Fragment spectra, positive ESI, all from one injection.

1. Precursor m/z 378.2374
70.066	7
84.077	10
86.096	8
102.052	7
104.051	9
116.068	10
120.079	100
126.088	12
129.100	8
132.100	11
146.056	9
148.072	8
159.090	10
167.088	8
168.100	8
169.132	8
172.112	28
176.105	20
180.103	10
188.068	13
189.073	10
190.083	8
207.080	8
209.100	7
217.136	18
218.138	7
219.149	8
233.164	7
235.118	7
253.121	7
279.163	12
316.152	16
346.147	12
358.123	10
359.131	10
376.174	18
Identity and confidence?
Ion C20H32N3O4+, likely [M+H]+ of C20H31N3O4; structure open. Estimated probability 0.70. Observed at 3.3 min.
Chance of each structure for C20H31N3O4 [M+H]+: Val-Phe-Ile, CCC(C)C(NC(=O)C(Cc1ccccc1)NC(=O)C(N)C(C)C)C(=O)O 15%; Phe-Ile-Val, CCC(C)C(NC(=O)C(N)Cc1ccccc1)C(=O)NC(C(=O)O)C(C)C 5%; Ile-Phe-Val, CCC(C)C(N)C(=O)NC(Cc1ccccc1)C(=O)NC(C(=O)O)C(C)C 4%; something else 76%
Annotated peaks: m/z 190.083 C11H12NO2+; m/z 188.068 C11H10NO2+; m/z 176.105 C11H14NO+; m/z 169.132 C9H17N2O+; m/z 168.100 C9H14NO2+; m/z 159.090 C10H11N2+; m/z 132.100 C6H14NO2+; m/z 129.100 C6H13N2O+; m/z 120.079 C8H10N+

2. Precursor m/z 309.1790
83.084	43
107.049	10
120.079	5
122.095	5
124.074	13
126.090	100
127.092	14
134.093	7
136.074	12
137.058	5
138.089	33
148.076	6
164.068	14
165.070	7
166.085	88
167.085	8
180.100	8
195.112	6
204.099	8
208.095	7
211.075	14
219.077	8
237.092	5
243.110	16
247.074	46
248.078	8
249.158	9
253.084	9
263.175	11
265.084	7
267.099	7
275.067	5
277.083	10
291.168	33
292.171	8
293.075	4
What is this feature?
Best ion formula, uncertain: C16H25N2O4+. A better scan would help confirm this. Estimated probability 0.90. Observed at 3.4 min.
Annotated peaks: m/z 291.168 C16H23N2O3+ (H2O lost); m/z 249.158 C14H21N2O2+ (C2H4O2 lost); m/z 243.110 C14H15N2O2+ (C2H10O2 lost); m/z 208.095 C11H14NO3+; m/z 204.099 C12H14NO2+; m/z 180.100 C10H14NO2+; m/z 166.085 C9H12NO2+; m/z 164.068 C9H10NO2+; m/z 138.089 C8H12NO+; m/z 137.058 C8H9O2+; m/z 136.074 C8H10NO+; m/z 126.090 C7H12NO+; m/z 124.074 C7H10NO+; m/z 122.095 C8H12N+; m/z 120.079 C8H10N+; m/z 107.049 C7H7O+; m/z 83.084 C6H11+

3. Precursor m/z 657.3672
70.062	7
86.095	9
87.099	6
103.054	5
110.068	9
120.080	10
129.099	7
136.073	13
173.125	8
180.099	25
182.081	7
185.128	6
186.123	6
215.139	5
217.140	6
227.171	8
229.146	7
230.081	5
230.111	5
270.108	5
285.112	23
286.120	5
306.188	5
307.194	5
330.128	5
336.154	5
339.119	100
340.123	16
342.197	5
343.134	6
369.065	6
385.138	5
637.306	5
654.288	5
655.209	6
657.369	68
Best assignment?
Fragments with one fitting formula: 120.080 C8H10N+, 86.095 C5H12N+. Observed at 3.5 min.

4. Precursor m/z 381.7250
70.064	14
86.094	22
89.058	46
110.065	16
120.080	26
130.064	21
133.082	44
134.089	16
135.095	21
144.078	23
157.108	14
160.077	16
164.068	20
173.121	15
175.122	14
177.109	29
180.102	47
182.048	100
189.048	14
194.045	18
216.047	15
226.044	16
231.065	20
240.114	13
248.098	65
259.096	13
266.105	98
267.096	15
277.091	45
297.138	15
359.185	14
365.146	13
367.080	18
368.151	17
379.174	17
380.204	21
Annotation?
Fragments with one fitting formula: 144.078 C10H10N+, 130.064 C9H8N+, 120.080 C8H10N+, 89.058 C4H9O2+, 70.064 C4H8N+. Observed at 3.6 min.

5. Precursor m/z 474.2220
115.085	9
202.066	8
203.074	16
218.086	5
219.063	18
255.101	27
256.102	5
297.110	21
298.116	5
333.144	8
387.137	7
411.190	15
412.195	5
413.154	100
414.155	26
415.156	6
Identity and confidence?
Best ion formula, uncertain: C24H32N3O7+. A better scan would help confirm this. Estimated probability 0.70. Observed at 3.4 min.
Annotated peaks: m/z 413.154 C23H25O7+ (CH7N3 lost); m/z 333.144 C22H21O3+; m/z 297.110 C18H17O4+; m/z 255.101 C19H13N+•; m/z 219.063 C12H11O4+; m/z 115.085 C5H11N2O+

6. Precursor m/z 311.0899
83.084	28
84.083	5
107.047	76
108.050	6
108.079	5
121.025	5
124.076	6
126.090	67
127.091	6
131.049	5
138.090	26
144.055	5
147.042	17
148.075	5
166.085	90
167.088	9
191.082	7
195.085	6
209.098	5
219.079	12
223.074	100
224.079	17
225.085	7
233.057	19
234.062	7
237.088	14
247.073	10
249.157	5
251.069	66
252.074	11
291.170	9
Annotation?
Ion C18H15O5+, likely [M+H]+ of C18H14O5; structure open. Observed at 3.5 min.

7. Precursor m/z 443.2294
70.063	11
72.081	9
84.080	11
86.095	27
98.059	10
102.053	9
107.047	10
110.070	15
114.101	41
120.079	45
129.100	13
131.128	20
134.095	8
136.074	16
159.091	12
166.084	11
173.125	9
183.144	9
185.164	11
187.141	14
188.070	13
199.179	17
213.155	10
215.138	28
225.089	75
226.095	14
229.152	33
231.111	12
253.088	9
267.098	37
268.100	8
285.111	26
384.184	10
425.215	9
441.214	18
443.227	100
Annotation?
Best ion formula, uncertain: C23H31N4O5+. A better scan would help confirm this. Estimated probability 0.56. Observed at 3.3 min.
Annotated peaks: m/z 443.227 C23H31N4O5+ (precursor); m/z 425.215 C23H29N4O4+ (H2O lost); m/z 285.111 C17H17O4+; m/z 267.098 C17H15O3+; m/z 231.111 C13H15N2O2+; m/z 229.152 C11H21N2O3+; m/z 225.089 C15H13O2+; m/z 215.138 C13H17N3+•; m/z 199.179 C11H23N2O+; m/z 188.070 C11H10NO2+; m/z 187.141 C9H19N2O2+; m/z 185.164 C10H21N2O+; m/z 166.084 C9H12NO2+; m/z 136.074 C8H10NO+; m/z 134.095 C9H12N+; m/z 131.128 C5H15N4+; m/z 129.100 C6H13N2O+; m/z 120.079 C8H10N+; m/z 114.101 C5H12N3+; m/z 110.070 C5H8N3+; m/z 107.047 C7H7O+; m/z 102.053 C4H8NO2+; m/z 98.059 C5H8NO+; m/z 86.095 C5H12N+; m/z 84.080 C5H10N+

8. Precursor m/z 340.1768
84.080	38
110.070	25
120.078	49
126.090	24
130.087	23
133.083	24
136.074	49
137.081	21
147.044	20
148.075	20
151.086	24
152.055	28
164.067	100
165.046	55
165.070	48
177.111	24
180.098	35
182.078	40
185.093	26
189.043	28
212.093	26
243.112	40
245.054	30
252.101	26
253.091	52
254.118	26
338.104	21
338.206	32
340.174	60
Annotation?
Best ion formula, uncertain: C14H30NO6S+. A better scan would help confirm this. Observed at 3.5 min.

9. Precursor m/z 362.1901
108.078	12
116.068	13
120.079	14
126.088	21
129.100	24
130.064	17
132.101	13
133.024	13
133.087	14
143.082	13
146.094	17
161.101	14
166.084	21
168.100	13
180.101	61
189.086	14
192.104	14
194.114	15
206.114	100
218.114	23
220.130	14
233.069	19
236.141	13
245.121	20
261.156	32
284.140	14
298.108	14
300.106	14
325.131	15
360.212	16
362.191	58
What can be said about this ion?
Precursor loses C6H6 to 284.140. Fragments with one fitting formula: 132.101 C6H14NO2+, 130.064 C9H8N+, 120.079 C8H10N+, 116.068 C5H10NO2+. Observed at 3.5 min.

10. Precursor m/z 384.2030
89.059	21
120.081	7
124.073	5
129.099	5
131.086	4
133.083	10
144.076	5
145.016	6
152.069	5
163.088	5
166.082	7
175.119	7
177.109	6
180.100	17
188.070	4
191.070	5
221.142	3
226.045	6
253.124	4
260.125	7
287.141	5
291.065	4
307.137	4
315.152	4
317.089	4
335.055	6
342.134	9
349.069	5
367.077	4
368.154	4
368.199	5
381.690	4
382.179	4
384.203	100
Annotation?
Fragments with one fitting formula: 152.069 C8H10NO2+, 89.059 C4H9O2+. Observed at 3.6 min.

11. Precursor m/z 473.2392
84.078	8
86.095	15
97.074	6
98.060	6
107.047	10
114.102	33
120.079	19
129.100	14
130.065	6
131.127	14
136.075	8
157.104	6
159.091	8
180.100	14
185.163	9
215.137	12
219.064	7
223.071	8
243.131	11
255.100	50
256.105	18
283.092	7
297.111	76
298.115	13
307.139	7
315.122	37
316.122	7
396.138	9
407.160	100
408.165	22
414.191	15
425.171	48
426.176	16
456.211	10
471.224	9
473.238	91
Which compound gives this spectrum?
Precursor loses NH3 to 456.211. Fragments with one fitting formula: 131.127 C5H15N4+, 120.079 C8H10N+, 98.060 C5H8NO+, 97.074 C5H9N2+, 86.095 C5H12N+. Candidate ion formulas, none certain: C29H33N2O4+, score 0.24; C21H37N4O6S+, score 0.16. Observed at 3.3 min.

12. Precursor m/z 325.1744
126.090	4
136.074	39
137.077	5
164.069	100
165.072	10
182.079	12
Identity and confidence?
Best ion formula, uncertain: C16H25N2O5+. This spectrum alone may not be enough to confirm it. Estimated probability 0.72. Observed at 3.4 min.
Annotated peaks: m/z 182.079 C9H12NO3+; m/z 164.069 C9H10NO2+; m/z 136.074 C8H10NO+; m/z 126.090 C7H12NO+

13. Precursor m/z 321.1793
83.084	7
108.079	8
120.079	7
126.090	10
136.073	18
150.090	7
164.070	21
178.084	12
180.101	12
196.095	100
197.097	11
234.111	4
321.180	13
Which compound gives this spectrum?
Best ion formula, uncertain: C17H25N2O4+. A better scan would help confirm this. Estimated probability 0.79. Observed at 3.4 min.
Annotated peaks: m/z 321.180 C17H25N2O4+ (precursor); m/z 234.111 C13H16NO3+ (C4H9NO lost); m/z 196.095 C10H14NO3+; m/z 178.084 C10H12NO2+; m/z 150.090 C9H12NO+; m/z 136.073 C8H10NO+; m/z 126.090 C7H12NO+; m/z 120.079 C8H10N+; m/z 108.079 C7H10N+; m/z 83.084 C6H11+

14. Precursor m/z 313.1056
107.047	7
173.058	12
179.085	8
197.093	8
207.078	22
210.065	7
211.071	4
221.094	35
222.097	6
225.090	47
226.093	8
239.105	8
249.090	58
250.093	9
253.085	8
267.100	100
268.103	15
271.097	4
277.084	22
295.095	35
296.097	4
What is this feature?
Ion C18H17O5+, likely [M+H]+ of C18H16O5; structure open. A better scan would help confirm this. Estimated probability 0.89. Observed at 3.6 min.
Annotated peaks: m/z 277.084 C18H13O3+ (2 H2O lost); m/z 267.100 C17H15O3+ (CH2O2 lost); m/z 239.105 C16H15O2+ (C2H2O3 lost); m/z 225.090 C15H13O2+ (C3H4O3 lost); m/z 221.094 C16H13O+ (C2H4O4 lost); m/z 207.078 C15H11O+; m/z 197.093 C14H13O+; m/z 173.058 C11H9O2+; m/z 107.047 C7H7O+

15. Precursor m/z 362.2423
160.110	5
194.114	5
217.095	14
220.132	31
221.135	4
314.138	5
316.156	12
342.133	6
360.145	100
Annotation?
Best ion formula, uncertain: C20H32N3O3+. A better scan would help confirm this. Much of the strong signal is not assigned to this ion. Observed at 3.6 min.

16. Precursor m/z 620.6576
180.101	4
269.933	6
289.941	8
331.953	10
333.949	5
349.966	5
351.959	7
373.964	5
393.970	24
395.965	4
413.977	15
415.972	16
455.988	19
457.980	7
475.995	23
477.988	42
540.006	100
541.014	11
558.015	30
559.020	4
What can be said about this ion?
Reads as inorganic or metal-containing ion. Estimated probability 0.80. Observed at 3.5 min.

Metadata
Sample origin: Homo sapiens
Acquired on: maXis
Preparation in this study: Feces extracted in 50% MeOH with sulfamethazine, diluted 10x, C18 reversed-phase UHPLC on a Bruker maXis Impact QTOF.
Treatment: no buffer
Extract: 50% methanol
Clinical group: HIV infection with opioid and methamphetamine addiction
Material: feces
Method: C18 RP-UHPLC, Bruker maXis Impact
Dataset: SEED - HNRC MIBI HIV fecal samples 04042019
Tags: CMI, SEED, HIV, fecal, Human
